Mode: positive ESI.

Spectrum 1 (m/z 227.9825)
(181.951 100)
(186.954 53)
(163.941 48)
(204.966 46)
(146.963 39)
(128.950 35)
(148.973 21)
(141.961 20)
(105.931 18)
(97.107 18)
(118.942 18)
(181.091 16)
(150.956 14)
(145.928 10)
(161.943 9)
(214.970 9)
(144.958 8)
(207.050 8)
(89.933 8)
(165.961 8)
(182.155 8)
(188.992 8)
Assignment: Likely inorganic or metal-containing ion. This scan alone may not settle the call. (p = 0.78). RT 10.3 min.

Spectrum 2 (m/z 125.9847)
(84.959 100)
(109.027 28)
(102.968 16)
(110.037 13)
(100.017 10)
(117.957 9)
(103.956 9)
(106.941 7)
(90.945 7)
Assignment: Likely inorganic or metal-containing ion. (p = 0.80). RT 10.4 min.

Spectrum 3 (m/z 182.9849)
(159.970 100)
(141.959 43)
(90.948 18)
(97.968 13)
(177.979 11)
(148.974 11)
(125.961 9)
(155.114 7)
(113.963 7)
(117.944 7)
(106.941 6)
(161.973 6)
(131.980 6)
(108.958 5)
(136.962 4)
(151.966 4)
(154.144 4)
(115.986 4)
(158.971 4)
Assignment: Likely inorganic or metal-containing ion. (p = 0.80). RT 10.5 min.

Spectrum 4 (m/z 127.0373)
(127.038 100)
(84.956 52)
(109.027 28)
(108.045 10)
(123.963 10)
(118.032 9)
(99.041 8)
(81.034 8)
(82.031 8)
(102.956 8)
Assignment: Tentative composition C6H7O3+. RT 10.5 min.

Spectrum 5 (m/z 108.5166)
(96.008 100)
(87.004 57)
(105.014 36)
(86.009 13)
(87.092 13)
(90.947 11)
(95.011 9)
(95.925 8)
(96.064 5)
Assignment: Formula: undetermined. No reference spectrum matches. RT 10.7 min.

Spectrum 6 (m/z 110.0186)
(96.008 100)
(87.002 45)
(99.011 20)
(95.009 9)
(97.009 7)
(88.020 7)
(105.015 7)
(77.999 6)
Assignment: Probably not a sample metabolite as such: magnesium adduct ion, MgC2H7O2Na+. This scan alone may not settle the call. (p = 0.80). RT 10.7 min.

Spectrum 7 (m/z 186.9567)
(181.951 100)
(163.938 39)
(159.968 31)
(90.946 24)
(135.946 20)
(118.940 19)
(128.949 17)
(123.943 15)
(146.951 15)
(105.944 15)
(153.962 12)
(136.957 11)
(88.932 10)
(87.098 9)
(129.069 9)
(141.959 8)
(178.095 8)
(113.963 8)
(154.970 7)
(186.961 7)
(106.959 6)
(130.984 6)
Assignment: Likely inorganic or metal-containing ion. This scan alone may not settle the call. (p = 0.77). RT 10.9 min.

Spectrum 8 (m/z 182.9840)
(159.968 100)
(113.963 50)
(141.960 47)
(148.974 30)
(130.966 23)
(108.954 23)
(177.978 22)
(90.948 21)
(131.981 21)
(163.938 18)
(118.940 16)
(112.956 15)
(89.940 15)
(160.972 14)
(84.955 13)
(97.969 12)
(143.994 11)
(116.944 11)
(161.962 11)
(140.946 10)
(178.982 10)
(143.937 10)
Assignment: Likely inorganic or metal-containing ion. This scan alone may not settle the call. (p = 0.75). RT 11.0 min.

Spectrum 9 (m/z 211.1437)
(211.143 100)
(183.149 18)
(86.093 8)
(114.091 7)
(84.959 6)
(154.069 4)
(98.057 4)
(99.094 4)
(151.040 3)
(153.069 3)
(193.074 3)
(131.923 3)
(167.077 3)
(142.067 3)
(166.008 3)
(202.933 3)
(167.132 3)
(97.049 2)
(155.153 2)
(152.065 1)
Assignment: [M+H]+ of C11H18N2O2; a weak lead is Cyclo(proline-leucine), CC(C)CC1NC(=O)C2CCCN2C1=O or something close to it. RT 11.0 min.

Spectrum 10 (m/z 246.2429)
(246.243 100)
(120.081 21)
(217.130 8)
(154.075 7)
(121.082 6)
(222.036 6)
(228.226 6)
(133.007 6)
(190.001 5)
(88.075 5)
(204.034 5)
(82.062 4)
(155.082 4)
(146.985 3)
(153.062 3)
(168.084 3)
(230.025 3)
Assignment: Tentative composition C14H32NO2+. RT 11.4 min.

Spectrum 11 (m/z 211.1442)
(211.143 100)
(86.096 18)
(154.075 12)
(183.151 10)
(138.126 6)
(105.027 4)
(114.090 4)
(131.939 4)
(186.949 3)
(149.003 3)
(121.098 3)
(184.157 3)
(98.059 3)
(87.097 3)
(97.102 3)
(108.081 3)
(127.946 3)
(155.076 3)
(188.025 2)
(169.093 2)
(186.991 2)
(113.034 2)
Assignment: [M+H]+ of C11H18N2O2; a weak lead is Cyclo(proline-leucine), CC(C)CC1NC(=O)C2CCCN2C1=O or something close to it. RT 11.4 min.

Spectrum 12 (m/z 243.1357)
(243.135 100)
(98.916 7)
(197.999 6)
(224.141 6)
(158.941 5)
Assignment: Tentative composition C14H20NaO2+. RT 11.7 min.

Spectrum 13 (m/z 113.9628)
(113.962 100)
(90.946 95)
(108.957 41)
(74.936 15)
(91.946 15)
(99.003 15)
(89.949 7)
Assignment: Likely inorganic or metal-containing ion. (p = 0.80). RT 12.2 min.

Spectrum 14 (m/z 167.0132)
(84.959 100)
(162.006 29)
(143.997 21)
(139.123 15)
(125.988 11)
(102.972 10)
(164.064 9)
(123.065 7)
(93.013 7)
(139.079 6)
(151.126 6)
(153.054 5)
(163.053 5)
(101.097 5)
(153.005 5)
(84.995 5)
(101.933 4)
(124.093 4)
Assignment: Probably not a sample metabolite as such: manganese adduct ion, MnC6H10NO+. (p = 0.63). RT 12.4 min.

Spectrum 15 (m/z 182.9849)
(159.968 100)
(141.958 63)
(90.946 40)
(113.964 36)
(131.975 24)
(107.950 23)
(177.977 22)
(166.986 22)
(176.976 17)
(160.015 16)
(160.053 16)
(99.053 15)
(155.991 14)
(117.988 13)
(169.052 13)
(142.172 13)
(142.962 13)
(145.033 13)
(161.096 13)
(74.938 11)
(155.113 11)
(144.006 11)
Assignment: Likely inorganic or metal-containing ion. This scan alone may not settle the call. (p = 0.78). RT 12.5 min.

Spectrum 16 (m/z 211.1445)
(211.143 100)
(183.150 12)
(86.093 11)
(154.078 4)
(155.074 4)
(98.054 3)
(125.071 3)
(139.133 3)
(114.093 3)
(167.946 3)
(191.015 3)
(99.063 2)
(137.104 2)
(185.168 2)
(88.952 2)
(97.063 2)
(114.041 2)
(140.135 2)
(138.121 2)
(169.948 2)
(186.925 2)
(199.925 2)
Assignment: C11H19N2O2+; most likely C11H18N2O2 as [M+H]+. No structure assigned. RT 12.7 min.

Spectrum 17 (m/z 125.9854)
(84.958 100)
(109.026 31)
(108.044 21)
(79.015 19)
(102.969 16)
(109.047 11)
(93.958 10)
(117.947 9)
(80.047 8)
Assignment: Probably not a sample metabolite as such: calcium adduct ion, CaC3H4NO2+. (p = 0.65). RT 12.9 min.

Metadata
Study organism: Homo sapiens
Instrument: maXis
Sample metadata: extract: SPE, 100% methanol elution; medium: reinforced clostridial medium; strain: Bifidobacterium longum subsp. longum 35B; method: C18 reverse phase, positive ESI, maXis Impact HD; material: culture supernatant; setting: anaerobic
Title: HMP cultures full set
Accession: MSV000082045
